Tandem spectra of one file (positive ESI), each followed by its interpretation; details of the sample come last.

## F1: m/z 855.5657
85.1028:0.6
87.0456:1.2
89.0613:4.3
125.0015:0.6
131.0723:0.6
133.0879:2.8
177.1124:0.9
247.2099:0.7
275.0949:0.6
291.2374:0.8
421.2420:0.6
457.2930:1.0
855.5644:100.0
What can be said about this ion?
Ion formula probably C41H84NaO16+. This ion alone may not settle the call. RT 5.3 min.

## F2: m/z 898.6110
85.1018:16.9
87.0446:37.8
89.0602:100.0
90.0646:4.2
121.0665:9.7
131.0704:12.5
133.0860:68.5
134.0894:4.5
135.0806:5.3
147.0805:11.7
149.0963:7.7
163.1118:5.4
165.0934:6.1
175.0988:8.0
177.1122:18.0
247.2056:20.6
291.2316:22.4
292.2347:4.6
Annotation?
[M+NH4]+ of C45H84O16; a weak lead is CCCCCCCCCc1ccc(OCCOCCOCCOCCOCCOCCOCCOCCOCCOCCOCCOCCOCCOCCOCCO)cc1 or something close to it. RT 5.4 min.
Ranked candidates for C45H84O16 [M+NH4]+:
CCCCCCCCCc1ccc(OCCOCCOCCOCCOCCOCCOCCOCCOCCOCCOCCOCCOCCOCCOCCO)cc1: 39%
CCC(C)CCC(CC)c1ccc(OCCOCCOCCOCCOCCOCCOCCOCCOCCOCCOCCOCCOCCOCCOCCO)cc1: 4%
other: 57%
Assigned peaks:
85.1018: C6H13+
87.0446: C4H7O2+
89.0602: C4H9O2+
131.0704: C6H11O3+
135.0806: C9H11O+
147.0805: C10H11O+
149.0963: C10H13O+
163.1118: C11H15O+
177.1122: C8H17O4+
247.2056: C17H27O+
291.2316: C19H31O2+

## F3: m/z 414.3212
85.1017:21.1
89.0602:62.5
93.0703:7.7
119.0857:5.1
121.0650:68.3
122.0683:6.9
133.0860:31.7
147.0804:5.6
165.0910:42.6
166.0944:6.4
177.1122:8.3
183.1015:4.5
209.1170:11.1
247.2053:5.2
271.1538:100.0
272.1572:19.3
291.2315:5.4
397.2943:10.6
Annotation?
C23H44NO5+; most likely C23H40O5 as [M+NH4]+. No structure assigned. RT 5.5 min.
Ranked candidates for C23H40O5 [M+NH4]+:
CCCCCCC(C)(C)c1ccc(OCCOCCOCCOCCO)cc1: 30%
other: 70%
Assigned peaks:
85.1017: C6H13+
93.0703: C7H9+
119.0857: C9H11+
121.0650: C8H9O+
147.0804: C10H11O+
165.0910: C10H13O2+
183.1015: C10H15O3+
209.1170: C12H17O3+
271.1538: C14H23O5+
397.2943: C23H41O5+ (loss of NH3)

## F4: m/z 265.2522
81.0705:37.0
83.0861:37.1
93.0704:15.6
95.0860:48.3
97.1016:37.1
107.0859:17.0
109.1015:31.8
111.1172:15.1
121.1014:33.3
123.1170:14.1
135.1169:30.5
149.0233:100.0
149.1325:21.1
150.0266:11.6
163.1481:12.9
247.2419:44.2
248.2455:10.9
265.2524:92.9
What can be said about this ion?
The ion is C18H33O+. Class: Fatty Acyls. RT 5.5 min.
Assigned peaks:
81.0705: C6H9+
83.0861: C6H11+
93.0704: C7H9+
95.0860: C7H11+
97.1016: C7H13+
107.0859: C8H11+
109.1015: C8H13+
111.1172: C8H15+
121.1014: C9H13+
123.1170: C9H15+
135.1169: C10H15+
149.1325: C11H17+
163.1481: C12H19+
247.2419: C18H31+ (loss of H2O)
265.2524: precursor

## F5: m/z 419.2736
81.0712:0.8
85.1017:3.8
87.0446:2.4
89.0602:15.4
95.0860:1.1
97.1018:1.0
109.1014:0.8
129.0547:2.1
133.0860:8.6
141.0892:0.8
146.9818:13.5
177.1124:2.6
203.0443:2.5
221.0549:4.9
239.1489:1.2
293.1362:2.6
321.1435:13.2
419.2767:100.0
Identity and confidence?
Fragments with one fitting formula: 129.0547 C6H9O3+, 109.1014 C8H13+, 97.1018 C7H13+, 95.0860 C7H11+, 89.0602 C4H9O2+, 87.0446 C4H7O2+, 85.1017 C6H13+. Possible markers: 89.0602 (polyethylene glycol unit). Formula: undetermined. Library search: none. RT 5.5 min.

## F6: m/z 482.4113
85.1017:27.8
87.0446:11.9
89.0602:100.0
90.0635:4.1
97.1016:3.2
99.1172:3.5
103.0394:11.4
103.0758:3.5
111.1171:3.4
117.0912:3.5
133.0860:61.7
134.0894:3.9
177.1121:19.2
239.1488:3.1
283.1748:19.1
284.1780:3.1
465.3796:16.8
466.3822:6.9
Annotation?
Fragments with one fitting formula: 103.0394 C4H7O3+, 89.0602 C4H9O2+, 87.0446 C4H7O2+, 85.1017 C6H13+. Possible markers: 89.0602 (polyethylene glycol unit). Formula: undetermined. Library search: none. RT 5.5 min.

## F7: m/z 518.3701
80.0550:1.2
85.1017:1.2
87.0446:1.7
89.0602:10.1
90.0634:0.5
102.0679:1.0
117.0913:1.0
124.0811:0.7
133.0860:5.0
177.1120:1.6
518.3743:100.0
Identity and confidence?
Fragments with one fitting formula: 117.0913 C6H13O2+, 89.0602 C4H9O2+, 87.0446 C4H7O2+, 85.1017 C6H13+. Possible markers: 89.0602 (polyethylene glycol unit). Candidate ion formulas, none certain: C27H52NO8+ (score 0.32, explains 80%). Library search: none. RT 5.6 min.

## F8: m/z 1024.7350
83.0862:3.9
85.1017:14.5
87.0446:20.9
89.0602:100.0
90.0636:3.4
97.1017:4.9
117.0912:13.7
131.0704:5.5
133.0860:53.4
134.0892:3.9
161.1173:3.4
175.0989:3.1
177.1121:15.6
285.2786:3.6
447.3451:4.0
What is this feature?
[M+NH4]+ of C50H102O19; a weak lead is CCCCCCCCCCCCCCOCCOCCOCCOCCOCCOCCOCCOCCOCCOCCOCCOCCOCCOCCOCCOCCOCCOCCO or something close to it. RT 5.7 min.
Ranked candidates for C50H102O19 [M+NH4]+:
CCCCCCCCCCCCCCOCCOCCOCCOCCOCCOCCOCCOCCOCCOCCOCCOCCOCCOCCOCCOCCOCCOCCO: 33%
other: 67%
Assigned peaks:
85.1017: C6H13+
87.0446: C4H7O2+
89.0602: C4H9O2+
97.1017: C7H13+
117.0912: C6H13O2+
131.0704: C6H11O3+
177.1121: C8H17O4+

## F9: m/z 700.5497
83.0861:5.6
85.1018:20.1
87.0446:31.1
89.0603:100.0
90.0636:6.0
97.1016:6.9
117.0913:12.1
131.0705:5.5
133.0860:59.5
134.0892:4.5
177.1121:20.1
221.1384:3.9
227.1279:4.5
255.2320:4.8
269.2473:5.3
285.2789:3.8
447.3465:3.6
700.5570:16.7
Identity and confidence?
Fragments with one fitting formula: 131.0705 C6H11O3+, 117.0913 C6H13O2+, 97.1016 C7H13+, 89.0603 C4H9O2+, 87.0446 C4H7O2+, 85.1018 C6H13+, 83.0861 C6H11+. Possible markers: 89.0603 (polyethylene glycol unit). Formula: undetermined. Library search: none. RT 5.8 min.

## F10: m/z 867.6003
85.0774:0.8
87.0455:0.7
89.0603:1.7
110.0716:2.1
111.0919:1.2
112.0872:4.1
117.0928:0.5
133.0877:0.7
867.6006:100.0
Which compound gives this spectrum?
The ion is C43H88NaO15+. This ion alone may not settle the call. RT 5.8 min.

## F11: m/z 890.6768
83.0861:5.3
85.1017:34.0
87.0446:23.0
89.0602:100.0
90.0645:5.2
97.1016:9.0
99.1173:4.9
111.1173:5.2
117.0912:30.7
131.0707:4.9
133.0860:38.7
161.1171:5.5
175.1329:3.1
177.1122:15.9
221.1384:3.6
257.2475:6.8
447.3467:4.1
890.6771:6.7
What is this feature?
[M+NH4]+ of C45H92O15; a weak lead is CCCCCCCCCCCCCCCCCOCCOCCOCCOCCOCCOCCOCCOCCOCCOCCOCCOCCOCCOCCO or something close to it. Class: Organooxygen compounds. RT 5.9 min.
Assigned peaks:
83.0861: C6H11+
85.1017: C6H13+
87.0446: C4H7O2+
89.0602: C4H9O2+
97.1016: C7H13+
99.1173: C7H15+
111.1173: C8H15+
117.0912: C6H13O2+
131.0707: C6H11O3+
161.1171: C8H17O3+
177.1122: C8H17O4+
257.2475: C16H33O2+
447.3467: C28H47O4+
890.6771: precursor

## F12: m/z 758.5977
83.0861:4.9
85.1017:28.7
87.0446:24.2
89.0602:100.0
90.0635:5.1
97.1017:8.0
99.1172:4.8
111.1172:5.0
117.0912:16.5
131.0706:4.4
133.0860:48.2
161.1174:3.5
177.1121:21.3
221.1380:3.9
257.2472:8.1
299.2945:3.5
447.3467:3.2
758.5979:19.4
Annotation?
[M+NH4]+ of C39H80O12; a weak lead is CCCCCCCCCCCCCCCCCOCCOCCOCCOCCOCCOCCOCCOCCOCCOCCOCCO or something close to it. Class: Organooxygen compounds. RT 5.9 min.
Assigned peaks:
83.0861: C6H11+
85.1017: C6H13+
87.0446: C4H7O2+
89.0602: C4H9O2+
97.1017: C7H13+
99.1172: C7H15+
111.1172: C8H15+
117.0912: C6H13O2+
131.0706: C6H11O3+
177.1121: C8H17O4+
257.2472: C16H33O2+
758.5979: precursor

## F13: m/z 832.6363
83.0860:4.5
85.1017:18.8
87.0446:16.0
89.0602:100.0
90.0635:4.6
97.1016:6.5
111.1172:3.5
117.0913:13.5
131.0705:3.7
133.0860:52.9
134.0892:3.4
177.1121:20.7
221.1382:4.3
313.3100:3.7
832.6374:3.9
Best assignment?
[M+NH4]+ of C42H86O14; a weak lead is CCCCCCCCCCCCCCCCOCCOCCOCCOCCOCCOCCOCCOCCOCCOCCOCCOCCOCCO or something close to it. Class: Organooxygen compounds. RT 6.0 min.
Assigned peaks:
83.0860: C6H11+
85.1017: C6H13+
87.0446: C4H7O2+
89.0602: C4H9O2+
97.1016: C7H13+
117.0913: C6H13O2+
177.1121: C8H17O4+
221.1382: C10H21O5+
832.6374: precursor

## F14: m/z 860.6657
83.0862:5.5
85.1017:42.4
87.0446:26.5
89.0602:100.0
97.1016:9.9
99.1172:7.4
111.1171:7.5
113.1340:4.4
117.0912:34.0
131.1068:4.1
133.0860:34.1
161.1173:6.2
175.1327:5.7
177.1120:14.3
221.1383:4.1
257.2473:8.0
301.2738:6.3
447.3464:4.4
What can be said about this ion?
[M+NH4]+ of C44H90O14; a weak lead is CCCCCCCCCCCCCCCCCCOCCOCCOCCOCCOCCOCCOCCOCCOCCOCCOCCOCCOCCO or something close to it. Class: Organooxygen compounds. RT 6.0 min.
Assigned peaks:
83.0862: C6H11+
85.1017: C6H13+
87.0446: C4H7O2+
89.0602: C4H9O2+
97.1016: C7H13+
99.1172: C7H15+
111.1171: C8H15+
117.0912: C6H13O2+
131.1068: C7H15O2+
161.1173: C8H17O3+
175.1327: C9H19O3+
177.1120: C8H17O4+
221.1383: C10H21O5+
257.2473: C16H33O2+
301.2738: C18H37O3+
447.3464: C28H47O4+

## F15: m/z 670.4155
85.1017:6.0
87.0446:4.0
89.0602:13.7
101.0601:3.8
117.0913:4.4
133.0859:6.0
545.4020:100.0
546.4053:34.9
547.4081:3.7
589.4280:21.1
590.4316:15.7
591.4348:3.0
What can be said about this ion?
Fragments with one fitting formula: 89.0602 C4H9O2+, 85.1017 C6H13+. Formula: undetermined. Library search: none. RT 6.1 min.

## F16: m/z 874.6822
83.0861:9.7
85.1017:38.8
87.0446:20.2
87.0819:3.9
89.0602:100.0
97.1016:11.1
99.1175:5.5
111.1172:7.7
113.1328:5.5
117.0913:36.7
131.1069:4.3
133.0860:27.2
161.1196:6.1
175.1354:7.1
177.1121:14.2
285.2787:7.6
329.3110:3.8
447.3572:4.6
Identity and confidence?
C45H96NO14+; most likely C45H92O14 as [M+NH4]+. No structure assigned. RT 6.1 min.
Assigned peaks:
83.0861: C6H11+
85.1017: C6H13+
87.0446: C4H7O2+
89.0602: C4H9O2+
97.1016: C7H13+
99.1175: C7H15+
111.1172: C8H15+
113.1328: C8H17+
117.0913: C6H13O2+
131.1069: C7H15O2+
177.1121: C8H17O4+
285.2787: C18H37O2+

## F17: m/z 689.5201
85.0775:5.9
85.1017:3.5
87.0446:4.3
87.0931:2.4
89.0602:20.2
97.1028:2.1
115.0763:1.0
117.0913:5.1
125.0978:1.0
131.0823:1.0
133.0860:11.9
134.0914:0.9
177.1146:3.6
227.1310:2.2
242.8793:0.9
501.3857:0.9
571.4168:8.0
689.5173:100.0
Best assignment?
Fragments with one fitting formula: 117.0913 C6H13O2+, 89.0602 C4H9O2+, 87.0446 C4H7O2+, 85.1017 C6H13+. Possible markers: 89.0602 (polyethylene glycol unit). Formula: undetermined. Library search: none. RT 6.1 min.

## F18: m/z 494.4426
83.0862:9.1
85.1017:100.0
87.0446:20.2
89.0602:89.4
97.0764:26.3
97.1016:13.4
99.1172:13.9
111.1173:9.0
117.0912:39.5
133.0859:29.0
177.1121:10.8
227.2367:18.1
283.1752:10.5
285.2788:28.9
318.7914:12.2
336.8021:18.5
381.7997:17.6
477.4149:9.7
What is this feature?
Fragments with one fitting formula: 117.0912 C6H13O2+, 111.1173 C8H15+, 99.1172 C7H15+, 97.1016 C7H13+, 97.0764 C5H9N2+, 89.0602 C4H9O2+, 87.0446 C4H7O2+, 85.1017 C6H13+, 83.0862 C6H11+. Possible markers: 89.0602 (polyethylene glycol unit). Formula: undetermined. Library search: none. RT 6.1 min.

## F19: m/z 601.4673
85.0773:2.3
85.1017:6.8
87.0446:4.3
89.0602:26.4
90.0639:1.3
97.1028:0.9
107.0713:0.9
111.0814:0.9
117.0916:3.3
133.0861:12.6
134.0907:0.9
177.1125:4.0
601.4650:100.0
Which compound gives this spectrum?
Ion formula probably C32H66NaO8+. This ion alone may not settle the call. RT 6.2 min.
Assigned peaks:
85.1017: C6H13+
87.0446: C4H7O2+
117.0916: C6H13O2+
601.4650: precursor

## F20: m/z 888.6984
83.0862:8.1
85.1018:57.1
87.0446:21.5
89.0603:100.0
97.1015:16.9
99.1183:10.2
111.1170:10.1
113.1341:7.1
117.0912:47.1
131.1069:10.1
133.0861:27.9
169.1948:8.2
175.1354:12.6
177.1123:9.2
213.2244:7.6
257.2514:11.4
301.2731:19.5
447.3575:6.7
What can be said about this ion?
C46H98NO14+; most likely C46H94O14 as [M+NH4]+. No structure assigned. RT 6.2 min.
Assigned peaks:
83.0862: C6H11+
85.1018: C6H13+
87.0446: C4H7O2+
89.0603: C4H9O2+
97.1015: C7H13+
111.1170: C8H15+
117.0912: C6H13O2+
131.1069: C7H15O2+
169.1948: C12H25+
175.1354: C12H17N+•
177.1123: C8H17O4+
301.2731: C18H37O3+

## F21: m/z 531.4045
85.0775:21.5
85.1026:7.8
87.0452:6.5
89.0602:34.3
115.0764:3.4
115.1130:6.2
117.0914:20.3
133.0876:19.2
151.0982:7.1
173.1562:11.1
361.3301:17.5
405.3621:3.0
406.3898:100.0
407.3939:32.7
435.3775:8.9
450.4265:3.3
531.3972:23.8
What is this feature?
Fragments with one fitting formula: 117.0914 C6H13O2+, 89.0602 C4H9O2+. Possible markers: 89.0602 (polyethylene glycol unit). Formula: undetermined. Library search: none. RT 6.2 min.

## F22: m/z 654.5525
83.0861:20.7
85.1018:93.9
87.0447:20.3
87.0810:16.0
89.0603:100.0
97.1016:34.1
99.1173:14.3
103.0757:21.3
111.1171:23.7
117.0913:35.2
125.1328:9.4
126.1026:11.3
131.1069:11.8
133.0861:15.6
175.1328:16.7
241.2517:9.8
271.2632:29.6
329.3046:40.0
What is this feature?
C35H76NO9+; most likely C35H72O9 as [M+NH4]+. No structure assigned. Class: Organooxygen compounds. RT 6.3 min.
Ranked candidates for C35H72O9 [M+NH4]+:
CCCCCCCCCCCCCCOCCOCCOCCOC(C)COC(C)COC(C)COC(C)COC(C)CO (in silico): 12%
other: 88%
Assigned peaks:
83.0861: C6H11+
85.1018: C6H13+
87.0447: C4H7O2+
87.0810: C5H11O+
97.1016: C7H13+
99.1173: C7H15+
103.0757: C5H11O2+
111.1171: C8H15+
117.0913: C6H13O2+
125.1328: C9H17+
131.1069: C7H15O2+
175.1328: C9H19O3+
241.2517: C16H33O+
271.2632: C17H35O2+
329.3046: C20H41O3+

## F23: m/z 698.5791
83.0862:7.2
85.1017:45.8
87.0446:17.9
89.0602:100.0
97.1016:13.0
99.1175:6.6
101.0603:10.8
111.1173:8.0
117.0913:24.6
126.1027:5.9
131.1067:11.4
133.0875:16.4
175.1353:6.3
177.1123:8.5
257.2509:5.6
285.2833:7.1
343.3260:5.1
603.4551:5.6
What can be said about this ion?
C37H80NO10+; most likely C37H76O10 as [M+NH4]+. No structure assigned. RT 6.3 min.
Ranked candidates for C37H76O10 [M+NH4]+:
CCCCCCCCCCCCCCOCC(C)OCC(C)OCC(C)OCC(C)OCC(C)OCCOCCOCCOCCO: 10%
other: 90%
Assigned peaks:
83.0862: C6H11+
85.1017: C6H13+
87.0446: C4H7O2+
97.1016: C7H13+
99.1175: C7H15+
101.0603: C5H9O2+
111.1173: C8H15+
117.0913: C6H13O2+
131.1067: C7H15O2+

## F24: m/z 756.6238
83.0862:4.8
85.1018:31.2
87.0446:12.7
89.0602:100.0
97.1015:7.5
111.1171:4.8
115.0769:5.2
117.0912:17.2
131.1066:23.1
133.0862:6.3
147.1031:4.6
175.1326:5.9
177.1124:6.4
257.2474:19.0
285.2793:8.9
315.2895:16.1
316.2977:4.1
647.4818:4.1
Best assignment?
C40H86NO11+; most likely C40H82O11 as [M+NH4]+. No structure assigned. RT 6.3 min.
Ranked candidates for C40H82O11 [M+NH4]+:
CCCCCCCCCCCCCCOCCOCCOCCOCCOCCOCCOCCOCCOCCOCCOCCCCCC (in silico): 5%
CCCCCCCCCCCCCCOCC(C)OCC(C)OCC(C)OCC(C)OCC(C)OCC(C)OCCOCCOCCOCCO: 5%
other: 90%
Assigned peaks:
83.0862: C6H11+
85.1018: C6H13+
87.0446: C4H7O2+
97.1015: C7H13+
111.1171: C8H15+
117.0912: C6H13O2+
131.1066: C7H15O2+
175.1326: C9H19O3+
257.2474: C16H33O2+
285.2793: C18H37O2+
315.2895: C19H39O3+

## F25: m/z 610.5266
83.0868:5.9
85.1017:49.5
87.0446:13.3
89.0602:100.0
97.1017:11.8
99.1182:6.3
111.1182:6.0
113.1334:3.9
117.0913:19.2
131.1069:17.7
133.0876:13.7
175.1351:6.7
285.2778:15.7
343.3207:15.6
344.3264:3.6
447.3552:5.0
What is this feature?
Ion formula probably C33H72NO8+. RT 6.3 min.
Ranked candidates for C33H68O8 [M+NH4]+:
CCCCCCCCCCCCCCOCC(C)OCC(C)OCC(C)OCC(C)OCC(C)OCCOCCO: 11%
CCCCCCCCCCCCCCOCCOCCOC(C)COC(C)COC(C)COC(C)COC(C)CO (in silico): 3%
other: 86%
Assigned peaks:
85.1017: C6H13+
87.0446: C4H7O2+
97.1017: C7H13+
117.0913: C6H13O2+
131.1069: C7H15O2+
285.2778: C18H37O2+

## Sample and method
Organism or sample type: Homo sapiens
Acquired on: Q Exactive
Preparation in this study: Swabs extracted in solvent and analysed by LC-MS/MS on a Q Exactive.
Material: skin swab
Area: right
Data set: MS Group 3 through 3
Repository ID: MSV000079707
